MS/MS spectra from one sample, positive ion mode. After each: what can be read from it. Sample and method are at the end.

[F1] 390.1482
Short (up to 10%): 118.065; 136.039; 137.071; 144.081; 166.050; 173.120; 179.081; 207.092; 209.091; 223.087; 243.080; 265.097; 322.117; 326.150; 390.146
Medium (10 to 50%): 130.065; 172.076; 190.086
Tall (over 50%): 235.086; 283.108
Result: Likely formula C19H23N3O4S ([M+H]+, ion C19H24N3O4S+). Retention time: 3.8 min.
Peak assignments: m/z 390.146 precursor; m/z 326.150 C18H20N3O3+ (loss of CH4OS); m/z 283.108 C16H15N2O3+ (loss of C3H9NOS); m/z 265.097 C16H13N2O2+ (loss of C3H11NO2S); m/z 235.086 C15H11N2O+ (loss of C4H13NO3S); m/z 209.091 C10H13N2O3+ (loss of C9H11NOS); m/z 207.092 C14H11N2+ (loss of C5H13NO4S); m/z 190.086 C11H12NO2+; m/z 172.076 C11H10NO+; m/z 166.050 C8H8NO3+; m/z 144.081 C10H10N+; m/z 130.065 C9H8N+

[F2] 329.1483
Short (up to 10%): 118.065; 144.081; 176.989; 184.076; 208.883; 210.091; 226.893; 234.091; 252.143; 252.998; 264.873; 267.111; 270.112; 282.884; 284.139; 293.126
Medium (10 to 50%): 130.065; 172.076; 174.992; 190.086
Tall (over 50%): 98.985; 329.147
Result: Likely COc1cc(C=CC(=O)NCCCCNC(C)=O)ccc1O (C16H22N2O4, [M+Na]+). Class: Cinnamic acids and derivatives. This ion alone may not settle the call. Retention time: 3.7 min.
Peak assignments: m/z 329.147 precursor; m/z 270.112 C16H16NO3+ (loss of H6NNaO); m/z 234.091 C16H12NO+ (loss of H10NNaO3); m/z 190.086 C11H12NO2+ (loss of C5H10NNaO2); m/z 172.076 C11H10NO+ (loss of C5H12NNaO3); m/z 144.081 C10H10N+ (loss of C6H12NNaO4); m/z 130.065 C9H8N+ (loss of C7H14NNaO4)

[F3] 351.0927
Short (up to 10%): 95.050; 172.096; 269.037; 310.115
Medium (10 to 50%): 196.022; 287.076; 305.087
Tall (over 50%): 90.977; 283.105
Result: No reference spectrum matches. No confident formula. Neutral losses: CH2O2 to 305.087, CH2O2 + H2O to 287.076. Low-mass fragments fit 95.050 C6H7O+. Retention time: 3.7 min.

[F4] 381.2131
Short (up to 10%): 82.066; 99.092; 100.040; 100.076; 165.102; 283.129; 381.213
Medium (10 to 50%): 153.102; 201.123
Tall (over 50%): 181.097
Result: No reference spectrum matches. Candidate ion formulas, none certain: C18H29N4O5+ 0.30. Low-mass fragments fit 100.040 C4H6NO2+, 82.066 C5H8N+. Retention time: 3.7 min.

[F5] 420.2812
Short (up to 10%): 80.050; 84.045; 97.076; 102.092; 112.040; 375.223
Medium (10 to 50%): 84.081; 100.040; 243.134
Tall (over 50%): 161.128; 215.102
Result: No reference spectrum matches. No confident formula. Low-mass fragments fit 112.040 C5H6NO2+, 100.040 C4H6NO2+, 84.081 C5H10N+, 84.045 C4H6NO+. Retention time: 3.8 min.

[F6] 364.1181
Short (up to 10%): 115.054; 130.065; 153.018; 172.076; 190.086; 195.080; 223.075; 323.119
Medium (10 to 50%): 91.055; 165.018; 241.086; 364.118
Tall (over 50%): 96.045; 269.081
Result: Likely formula C21H17NO5 ([M+H]+, ion C21H18NO5+). Retention time: 3.7 min.
Peak assignments: m/z 364.118 precursor; m/z 269.081 C16H13O4+ (loss of C5H5NO); m/z 241.086 C15H13O3+ (loss of C6H5NO2); m/z 223.075 C15H11O2+ (loss of C6H7NO3); m/z 165.018 C8H5O4+ (loss of C13H13NO); m/z 153.018 C7H5O4+; m/z 96.045 C5H6NO+; m/z 91.055 C7H7+

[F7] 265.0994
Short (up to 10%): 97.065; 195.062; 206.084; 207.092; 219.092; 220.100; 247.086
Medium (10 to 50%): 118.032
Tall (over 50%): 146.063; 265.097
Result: Tentative composition C16H13N2O2+. Retention time: 3.7 min.

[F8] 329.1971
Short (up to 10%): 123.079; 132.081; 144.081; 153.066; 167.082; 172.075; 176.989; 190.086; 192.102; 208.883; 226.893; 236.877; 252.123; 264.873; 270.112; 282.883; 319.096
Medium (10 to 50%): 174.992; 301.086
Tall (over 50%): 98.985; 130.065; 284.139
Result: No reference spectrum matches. No confident formula. Neutral losses: C2H7N to 284.139. Low-mass fragments fit 132.081 C9H10N+, 130.065 C9H8N+. Retention time: 3.8 min.

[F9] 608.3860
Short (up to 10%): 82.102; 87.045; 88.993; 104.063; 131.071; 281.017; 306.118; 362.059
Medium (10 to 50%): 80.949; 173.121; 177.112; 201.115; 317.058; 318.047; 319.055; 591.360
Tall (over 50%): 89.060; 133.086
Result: Likely HO-PEG13-OH, OCCOCCOCCOCCOCCOCCOCCOCCOCCOCCOCCOCCOCCO (C26H54O14, [M+NH4]+). Class: Organooxygen compounds. Retention time: 3.8 min.
Peak assignments: m/z 591.360 C26H55O14+ (loss of NH3); m/z 306.118 C12H20NO8+; m/z 201.115 C13H15NO+•; m/z 177.112 C8H17O4+; m/z 133.086 C6H13O3+; m/z 131.071 C6H11O3+; m/z 89.060 C4H9O2+; m/z 87.045 C4H7O2+
Ranked candidates for C26H54O14 [M+NH4]+: HO-PEG13-OH, OCCOCCOCCOCCOCCOCCOCCOCCOCCOCCOCCOCCOCCO (78%); other (22%)

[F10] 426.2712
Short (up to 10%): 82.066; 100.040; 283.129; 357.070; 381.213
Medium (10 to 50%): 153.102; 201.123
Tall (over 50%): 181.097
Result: Tentative composition C20H36N5O5+. Retention time: 3.7 min.
Peak assignments: m/z 381.213 C18H29N4O5+ (loss of C2H7N); m/z 283.129 C13H19N2O5+ (loss of C7H17N3); m/z 201.123 C9H17N2O3+; m/z 181.097 C9H13N2O2+; m/z 153.102 C8H13N2O+; m/z 82.066 C5H8N+

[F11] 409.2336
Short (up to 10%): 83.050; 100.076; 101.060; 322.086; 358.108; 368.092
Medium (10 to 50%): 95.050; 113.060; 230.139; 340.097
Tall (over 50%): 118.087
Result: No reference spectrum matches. Candidate ion formulas, none certain: C21H33N2O6+ 0.35. Low-mass fragments fit 118.087 C5H12NO2+, 113.060 C6H9O2+, 101.060 C5H9O2+, 100.076 C5H10NO+, 95.050 C6H7O+. Retention time: 3.8 min.

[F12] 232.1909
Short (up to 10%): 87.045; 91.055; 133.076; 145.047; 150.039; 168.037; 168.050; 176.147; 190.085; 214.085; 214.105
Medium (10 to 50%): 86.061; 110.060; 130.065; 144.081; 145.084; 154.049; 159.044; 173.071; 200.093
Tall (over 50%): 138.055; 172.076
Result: Tentative composition C12H26NO3+. Some main peaks are unassigned, so the spectrum may be mixed. Retention time: 3.7 min.

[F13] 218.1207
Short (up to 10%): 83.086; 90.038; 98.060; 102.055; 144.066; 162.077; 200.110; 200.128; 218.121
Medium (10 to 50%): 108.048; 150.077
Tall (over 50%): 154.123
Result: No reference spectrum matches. Candidate ion formulas, none certain: C10H20NO2S+ 0.87. Under C10H20NO2S+: peaks explained: 200.110 C10H18NOS+, 154.123 C9H16NO+, 108.048 C3H10NOS+, 98.060 C5H8NO+, 90.038 C3H8NS+, 83.086 C6H11+. Retention time: 3.7 min.

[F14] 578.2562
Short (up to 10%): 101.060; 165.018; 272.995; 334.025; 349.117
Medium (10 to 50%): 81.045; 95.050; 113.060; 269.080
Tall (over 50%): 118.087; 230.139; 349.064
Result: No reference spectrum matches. No confident formula. Low-mass fragments fit 118.087 C5H12NO2+, 113.060 C6H9O2+, 95.050 C6H7O+, 81.045 C4H5N2+. Retention time: 3.8 min.

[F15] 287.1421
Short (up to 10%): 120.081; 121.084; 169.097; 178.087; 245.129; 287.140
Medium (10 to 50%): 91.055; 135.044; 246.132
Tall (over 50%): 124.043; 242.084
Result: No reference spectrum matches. Candidate ion formulas, none certain: C13H23N2O3S+ 0.89. Top candidate: [M+H]+ of C13H22N2O3S. Under C13H23N2O3S+: main product ions: 242.084 C11H16NO3S+, 178.087 C10H12NO2+, 135.044 C8H7O2+, 124.043 C3H10NO2S+, 91.055 C7H7+. Neutral losses: C2H7N to 242.084. Retention time: 3.7 min.

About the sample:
Listed for the study as a whole: Streptomyces, Micromonospora, Actinomadura, Verrucosispora
MS platform: Q Exactive
Sample: strain: PTE-028; material: bacterial culture crude extract; medium: medium A1; extract: ethyl acetate; time: 7 days; method: Q Exactive, C18, positive mode
Study: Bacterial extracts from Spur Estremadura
Keywords: Spur Estremadura, Bacteria, Marine bacteria
